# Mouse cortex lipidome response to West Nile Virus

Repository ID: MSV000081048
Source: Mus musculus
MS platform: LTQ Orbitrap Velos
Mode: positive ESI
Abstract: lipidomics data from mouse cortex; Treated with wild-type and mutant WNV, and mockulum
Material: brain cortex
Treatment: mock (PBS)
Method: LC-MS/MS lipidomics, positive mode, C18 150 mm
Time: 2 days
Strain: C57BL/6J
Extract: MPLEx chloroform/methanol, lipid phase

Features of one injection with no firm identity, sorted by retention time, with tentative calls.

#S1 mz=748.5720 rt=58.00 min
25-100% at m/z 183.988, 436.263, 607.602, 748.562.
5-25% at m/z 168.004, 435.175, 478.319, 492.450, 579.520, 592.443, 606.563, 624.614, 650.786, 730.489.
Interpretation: Best ion formula, uncertain: C41H81NO8P+. The selected precursor is its M+2 isotope peak.

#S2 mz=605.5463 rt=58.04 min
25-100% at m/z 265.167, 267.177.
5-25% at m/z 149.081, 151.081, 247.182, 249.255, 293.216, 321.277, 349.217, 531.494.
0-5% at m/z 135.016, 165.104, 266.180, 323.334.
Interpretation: Composition C39H73O4+; not identified further. This scan alone may not settle the call.

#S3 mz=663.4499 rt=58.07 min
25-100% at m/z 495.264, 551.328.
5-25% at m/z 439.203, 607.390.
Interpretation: [M+H]+ of C42H63O4P, probably Tris(2,4-di-tert-butylphenyl)phosphate, CC(C)(C)c1ccc(OP(=O)(Oc2ccc(C(C)(C)C)cc2C(C)(C)C)Oc2ccc(C(C)(C)C)cc2C(C)(C)C)c(C(C)(C)C)c1. Class: Organic phosphoric acids and derivatives. Confidence 0.80.
Assigned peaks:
m/z 439.203 C26H32O4P+
m/z 495.264 C30H40O4P+
m/z 551.328 C34H48O4P+
m/z 607.390 C38H56O4P+ (C4H8 lost)
Structure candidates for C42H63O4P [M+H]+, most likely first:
Tris(2,4-di-tert-butylphenyl)phosphate, CC(C)(C)c1ccc(OP(=O)(Oc2ccc(C(C)(C)C)cc2C(C)(C)C)Oc2ccc(C(C)(C)C)cc2C(C)(C)C)c(C(C)(C)C)c1: 80%
tris(3,5-ditert-butylphenyl) phosphate, CC(C)(C)c1cc(OP(=O)(Oc2cc(C(C)(C)C)cc(C(C)(C)C)c2)Oc2cc(C(C)(C)C)cc(C(C)(C)C)c2)cc(C(C)(C)C)c1: 4%
something else: 16%

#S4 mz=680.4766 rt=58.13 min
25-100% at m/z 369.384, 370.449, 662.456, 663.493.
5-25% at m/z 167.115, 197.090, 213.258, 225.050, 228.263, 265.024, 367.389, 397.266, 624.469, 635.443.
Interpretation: Best ion formula, uncertain: C42H67NO4P+. Another ion of the same compound would help confirm this. Much of the strong signal is not assigned to this ion.

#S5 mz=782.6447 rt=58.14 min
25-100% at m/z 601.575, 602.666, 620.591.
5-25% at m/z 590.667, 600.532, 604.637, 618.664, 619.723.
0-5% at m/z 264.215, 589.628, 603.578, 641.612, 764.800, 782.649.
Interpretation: Best ion formula, uncertain: C46H88NO8+. This scan alone may not settle the call. Much of the strong signal is not assigned to this ion.

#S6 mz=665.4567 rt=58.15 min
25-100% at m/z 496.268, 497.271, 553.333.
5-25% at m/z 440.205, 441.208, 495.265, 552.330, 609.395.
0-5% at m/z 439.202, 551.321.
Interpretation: Best ion formula, uncertain: C42H64O4P+. The selected precursor is its M+2 isotope peak.

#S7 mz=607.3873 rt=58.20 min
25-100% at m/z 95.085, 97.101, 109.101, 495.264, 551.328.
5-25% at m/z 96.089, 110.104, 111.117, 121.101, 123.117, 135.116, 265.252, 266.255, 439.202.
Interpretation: C38H56O4P+; most likely C38H55O4P as [M+H]+. No structure assigned. Confidence 0.80.
Assigned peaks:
m/z 95.085 C7H11+
m/z 97.101 C7H13+
m/z 109.101 C8H13+
m/z 111.117 C8H15+
m/z 121.101 C9H13+
m/z 123.117 C9H15+
m/z 135.116 C10H15+
m/z 265.252 C18H33O+
m/z 439.202 C26H32O4P+
m/z 495.264 C30H40O4P+
m/z 551.328 C34H48O4P+ (C4H8 lost)
Structure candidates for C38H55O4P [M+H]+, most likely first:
CC(C)(C)c1ccc(OP(=O)(Oc2ccc(C(C)(C)C)cc2C(C)(C)C)Oc2ccc(C(C)(C)C)cc2C(C)(C)C)cc1 (in silico): 15%
(2-tert-butylphenyl) bis(2,4-ditert-butylphenyl) phosphate, CC(C)(C)c1ccc(OP(=O)(Oc2ccccc2C(C)(C)C)Oc2ccc(C(C)(C)C)cc2C(C)(C)C)c(C(C)(C)C)c1: 6%
something else: 79%

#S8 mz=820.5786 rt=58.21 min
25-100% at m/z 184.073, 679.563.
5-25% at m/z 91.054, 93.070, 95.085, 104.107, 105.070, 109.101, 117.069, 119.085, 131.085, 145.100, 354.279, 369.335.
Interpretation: Composition C47H83NO8P+; not identified further. Class: Glycerophospholipids. Confidence 0.98.
Assigned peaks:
m/z 91.054 C7H7+
m/z 93.070 C7H9+
m/z 95.085 C7H11+
m/z 104.107 C5H14NO+
m/z 105.070 C8H9+
m/z 109.101 C8H13+
m/z 117.069 C9H9+
m/z 119.085 C9H11+
m/z 131.085 C10H11+
m/z 145.100 C11H13+
m/z 184.073 C5H15NO4P+
m/z 354.279 C24H36NO+
m/z 369.335 C23H45O3+

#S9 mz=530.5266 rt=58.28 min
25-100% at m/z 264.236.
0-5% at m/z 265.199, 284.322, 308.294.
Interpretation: Best ion formula, uncertain: C36H68NO+. This scan alone may not settle the call. Much of the strong signal is not assigned to this ion.

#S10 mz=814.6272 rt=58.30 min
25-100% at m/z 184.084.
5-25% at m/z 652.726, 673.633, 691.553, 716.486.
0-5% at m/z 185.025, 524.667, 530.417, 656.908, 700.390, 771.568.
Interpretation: Best ion formula, uncertain: C46H89NO8P+. This scan alone may not settle the call.

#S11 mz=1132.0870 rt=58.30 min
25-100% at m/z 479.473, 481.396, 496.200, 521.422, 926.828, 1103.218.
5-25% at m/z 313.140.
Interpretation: Composition C72H143N2O6+; not identified further. Another ion of the same compound would help confirm this.

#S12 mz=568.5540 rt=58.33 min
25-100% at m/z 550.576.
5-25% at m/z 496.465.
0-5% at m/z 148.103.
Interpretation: Best ion formula, uncertain: C36H72NO3+. The selected precursor is its M+2 isotope peak.

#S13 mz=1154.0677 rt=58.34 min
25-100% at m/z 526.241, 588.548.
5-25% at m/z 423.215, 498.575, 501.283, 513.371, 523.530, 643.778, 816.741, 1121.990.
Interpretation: Composition C72H142N2NaO6+; not identified further. Another ion of the same compound would help confirm this. Much of the strong signal is not assigned to this ion.

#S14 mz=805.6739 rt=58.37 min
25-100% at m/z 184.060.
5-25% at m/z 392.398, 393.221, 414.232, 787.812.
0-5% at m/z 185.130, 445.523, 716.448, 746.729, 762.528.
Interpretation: Best ion formula, uncertain: C45H94N2O7P+. This scan alone may not settle the call. Confidence 0.73.
Assigned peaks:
m/z 184.060 C8H10NO4+

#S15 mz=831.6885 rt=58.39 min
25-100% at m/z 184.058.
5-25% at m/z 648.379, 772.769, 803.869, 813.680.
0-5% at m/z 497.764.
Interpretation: Best ion formula, uncertain: C47H96N2O7P+. This scan alone may not settle the call.
